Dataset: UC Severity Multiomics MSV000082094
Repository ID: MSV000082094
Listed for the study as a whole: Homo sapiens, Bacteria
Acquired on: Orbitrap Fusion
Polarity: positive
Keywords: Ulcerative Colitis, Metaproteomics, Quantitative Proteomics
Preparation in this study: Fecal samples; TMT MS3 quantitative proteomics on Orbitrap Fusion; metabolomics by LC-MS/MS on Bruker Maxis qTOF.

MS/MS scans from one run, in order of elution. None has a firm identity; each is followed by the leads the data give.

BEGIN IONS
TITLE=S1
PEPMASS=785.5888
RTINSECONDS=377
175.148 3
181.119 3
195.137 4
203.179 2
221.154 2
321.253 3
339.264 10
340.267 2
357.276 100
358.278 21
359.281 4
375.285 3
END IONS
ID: Ion formula probably C48H81O8+. This scan alone may not settle the call.

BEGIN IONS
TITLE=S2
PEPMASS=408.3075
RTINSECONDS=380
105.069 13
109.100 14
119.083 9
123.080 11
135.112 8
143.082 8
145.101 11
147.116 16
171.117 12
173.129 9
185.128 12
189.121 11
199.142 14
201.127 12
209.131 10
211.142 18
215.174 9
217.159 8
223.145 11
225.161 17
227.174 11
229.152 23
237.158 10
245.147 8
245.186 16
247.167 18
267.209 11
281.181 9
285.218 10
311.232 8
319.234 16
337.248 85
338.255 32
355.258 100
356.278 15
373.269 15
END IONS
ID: Ion formula probably C24H42NO4+. Some main peaks are unassigned, so the spectrum may be mixed.

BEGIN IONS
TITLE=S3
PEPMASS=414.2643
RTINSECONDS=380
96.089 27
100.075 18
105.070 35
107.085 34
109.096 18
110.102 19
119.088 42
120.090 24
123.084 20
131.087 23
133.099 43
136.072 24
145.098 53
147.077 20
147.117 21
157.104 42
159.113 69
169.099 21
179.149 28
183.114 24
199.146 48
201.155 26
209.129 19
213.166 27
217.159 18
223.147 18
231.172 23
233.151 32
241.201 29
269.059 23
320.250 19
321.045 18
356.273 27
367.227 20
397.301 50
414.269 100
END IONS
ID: Low-mass fragments fit 147.117 C11H15+, 107.085 C8H11+, 105.070 C8H9+.

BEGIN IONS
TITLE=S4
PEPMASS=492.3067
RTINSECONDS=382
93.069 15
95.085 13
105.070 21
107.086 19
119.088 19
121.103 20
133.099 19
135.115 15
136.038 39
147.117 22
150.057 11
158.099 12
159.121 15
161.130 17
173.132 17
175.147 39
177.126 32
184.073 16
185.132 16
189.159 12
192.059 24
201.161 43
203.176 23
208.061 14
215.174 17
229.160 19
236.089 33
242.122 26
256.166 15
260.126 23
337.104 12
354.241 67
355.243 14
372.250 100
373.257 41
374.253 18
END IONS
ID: Ion formula probably C31H42NO4+. This ion alone may not settle the call.

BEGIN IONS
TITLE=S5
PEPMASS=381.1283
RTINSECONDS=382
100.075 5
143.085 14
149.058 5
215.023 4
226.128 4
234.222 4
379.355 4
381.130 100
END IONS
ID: Ion formula probably C20H22NaO6+. This scan alone may not settle the call.

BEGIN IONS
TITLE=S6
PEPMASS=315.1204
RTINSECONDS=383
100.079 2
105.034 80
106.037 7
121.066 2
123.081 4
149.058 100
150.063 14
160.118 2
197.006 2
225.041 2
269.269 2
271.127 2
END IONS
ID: Composition C18H19O5+; not identified further. This scan alone may not settle the call.

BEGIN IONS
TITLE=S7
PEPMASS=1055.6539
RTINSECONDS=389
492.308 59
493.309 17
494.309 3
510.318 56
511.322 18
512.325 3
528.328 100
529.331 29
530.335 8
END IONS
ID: Ion formula probably C62H91N2O12+.

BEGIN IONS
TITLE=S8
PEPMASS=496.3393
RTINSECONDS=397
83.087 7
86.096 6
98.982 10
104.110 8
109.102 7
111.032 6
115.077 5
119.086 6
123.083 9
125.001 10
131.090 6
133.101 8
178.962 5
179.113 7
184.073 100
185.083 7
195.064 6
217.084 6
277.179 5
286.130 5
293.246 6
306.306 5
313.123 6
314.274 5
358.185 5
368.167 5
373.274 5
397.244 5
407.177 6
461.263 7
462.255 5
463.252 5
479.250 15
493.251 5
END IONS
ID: Ion formula probably C24H51NO7P+. (p = 0.84).
Peaks: 86.096 C5H12N+; 119.086 C9H11+; 133.101 C10H13+; 184.073 C5H15NO4P+; 195.064 C10H11O4+; 217.084 C6H18O6P+

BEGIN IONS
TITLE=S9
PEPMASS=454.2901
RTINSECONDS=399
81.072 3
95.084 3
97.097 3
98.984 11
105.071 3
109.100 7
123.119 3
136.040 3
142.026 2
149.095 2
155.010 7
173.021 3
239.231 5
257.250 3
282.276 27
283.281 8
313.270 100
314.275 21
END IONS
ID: Composition C21H45NO7P+; not identified further. This scan alone may not settle the call.

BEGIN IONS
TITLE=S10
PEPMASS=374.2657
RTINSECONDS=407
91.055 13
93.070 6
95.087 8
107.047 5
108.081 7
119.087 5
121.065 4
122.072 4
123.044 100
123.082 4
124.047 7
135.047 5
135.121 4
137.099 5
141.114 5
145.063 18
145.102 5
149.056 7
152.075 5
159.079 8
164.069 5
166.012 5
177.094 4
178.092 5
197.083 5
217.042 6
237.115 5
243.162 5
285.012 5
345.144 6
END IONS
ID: Ion formula probably C23H36NO3+. (p = 0.55).
Peaks: 91.055 C7H7+; 93.070 C7H9+; 108.081 C7H10N+; 121.065 C8H9O+; 123.044 C7H7O2+

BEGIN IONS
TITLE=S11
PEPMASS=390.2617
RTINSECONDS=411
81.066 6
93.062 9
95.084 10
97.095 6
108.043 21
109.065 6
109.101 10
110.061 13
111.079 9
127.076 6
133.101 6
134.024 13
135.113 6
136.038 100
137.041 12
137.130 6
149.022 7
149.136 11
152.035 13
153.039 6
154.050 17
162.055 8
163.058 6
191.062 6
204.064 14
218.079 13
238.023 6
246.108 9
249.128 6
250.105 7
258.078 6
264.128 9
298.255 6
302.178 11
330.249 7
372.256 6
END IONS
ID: Composition C23H36NO4+; not identified further.

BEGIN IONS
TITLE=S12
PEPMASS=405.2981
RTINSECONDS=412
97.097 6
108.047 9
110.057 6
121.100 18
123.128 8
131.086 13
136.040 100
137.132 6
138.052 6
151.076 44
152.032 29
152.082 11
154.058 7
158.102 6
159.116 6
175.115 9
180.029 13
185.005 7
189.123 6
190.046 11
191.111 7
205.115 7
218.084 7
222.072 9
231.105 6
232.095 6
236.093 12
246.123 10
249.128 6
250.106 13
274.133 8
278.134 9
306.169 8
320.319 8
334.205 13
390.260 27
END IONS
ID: Composition C25H41O4+; not identified further. This scan alone may not settle the call. Some main peaks are unassigned, so the spectrum may be mixed.

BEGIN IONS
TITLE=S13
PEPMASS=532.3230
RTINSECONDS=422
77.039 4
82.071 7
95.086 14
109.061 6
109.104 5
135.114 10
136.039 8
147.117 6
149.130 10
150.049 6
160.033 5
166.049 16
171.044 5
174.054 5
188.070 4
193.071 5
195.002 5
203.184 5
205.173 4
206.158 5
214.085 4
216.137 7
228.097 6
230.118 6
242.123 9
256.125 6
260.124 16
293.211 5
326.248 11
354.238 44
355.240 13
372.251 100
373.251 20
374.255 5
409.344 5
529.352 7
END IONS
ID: Low-mass fragments fit 147.117 C11H15+, 95.086 C7H11+.

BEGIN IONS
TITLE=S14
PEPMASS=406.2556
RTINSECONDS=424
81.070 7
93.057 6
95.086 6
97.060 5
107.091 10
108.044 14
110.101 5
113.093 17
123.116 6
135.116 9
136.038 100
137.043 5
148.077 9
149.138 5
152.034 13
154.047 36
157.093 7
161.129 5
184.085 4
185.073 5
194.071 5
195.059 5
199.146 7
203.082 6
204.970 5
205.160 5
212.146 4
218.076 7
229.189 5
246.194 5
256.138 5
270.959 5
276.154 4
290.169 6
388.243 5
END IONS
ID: Likely formula C23H35NO5 ([M+H]+, ion C23H36NO5+).

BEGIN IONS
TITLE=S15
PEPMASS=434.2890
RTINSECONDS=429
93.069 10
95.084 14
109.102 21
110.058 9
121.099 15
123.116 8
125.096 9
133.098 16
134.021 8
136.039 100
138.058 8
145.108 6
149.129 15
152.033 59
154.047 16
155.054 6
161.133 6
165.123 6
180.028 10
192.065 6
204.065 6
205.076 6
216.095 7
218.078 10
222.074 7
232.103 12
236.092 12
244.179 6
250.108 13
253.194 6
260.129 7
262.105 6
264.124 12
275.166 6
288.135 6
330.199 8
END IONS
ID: Ion formula probably C25H40NO5+. (p = 0.84).
Peaks: 93.069 C7H9+; 95.084 C7H11+; 125.096 C8H13O+; 152.033 C7H6NO3+; 161.133 C12H17+; 192.065 C10H10NO3+; 204.065 C11H10NO3+; 236.092 C12H14NO4+ (C13H26O lost); 250.108 C13H16NO4+ (C12H24O lost); 253.194 C19H25+ (C6H15NO5 lost); 260.129 C15H18NO3+ (C10H22O2 lost); 264.124 C14H18NO4+ (C11H22O lost)

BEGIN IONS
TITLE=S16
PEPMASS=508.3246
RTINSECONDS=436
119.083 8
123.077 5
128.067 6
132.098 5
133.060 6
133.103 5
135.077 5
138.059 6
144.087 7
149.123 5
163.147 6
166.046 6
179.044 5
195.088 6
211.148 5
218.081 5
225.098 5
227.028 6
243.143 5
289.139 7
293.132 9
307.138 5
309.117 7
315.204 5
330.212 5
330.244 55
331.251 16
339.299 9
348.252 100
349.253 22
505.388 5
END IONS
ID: Ion formula probably C28H46NO7+. (p = 0.79).
Peaks: 163.147 C12H19+; 211.148 C16H19+; 218.081 C12H12NO3+; 330.244 C21H32NO2+ (C7H14O5 lost); 331.251 C21H33NO2+•; 348.252 C21H34NO3+ (C7H12O4 lost)
